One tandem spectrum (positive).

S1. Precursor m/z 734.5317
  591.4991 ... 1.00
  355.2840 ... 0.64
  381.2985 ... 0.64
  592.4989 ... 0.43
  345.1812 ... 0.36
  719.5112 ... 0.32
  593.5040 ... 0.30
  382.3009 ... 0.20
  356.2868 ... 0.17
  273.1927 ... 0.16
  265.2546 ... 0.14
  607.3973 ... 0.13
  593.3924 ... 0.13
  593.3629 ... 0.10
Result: Ion formula probably C39H77NO9P+. Class: Glycerophospholipids. tR 635 s.
Assigned peaks: 345.1812 = C17H30O5P+; 355.2840 = C21H39O4+; 381.2985 = C23H41O4+; 591.4991 = C37H67O5+; 592.4989 = C37H69O3P+•; 593.5040 = C37H70O3P+; 607.3973 = C31H60O9P+

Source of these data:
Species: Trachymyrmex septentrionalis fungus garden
MS platform: maXis
Study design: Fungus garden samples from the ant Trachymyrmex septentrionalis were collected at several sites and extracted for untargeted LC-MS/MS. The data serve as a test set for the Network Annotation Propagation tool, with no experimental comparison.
Method: C18 reversed phase, ESI, maXis Q-TOF
Extract: dichloromethane/methanol
Material: fungus garden
Project: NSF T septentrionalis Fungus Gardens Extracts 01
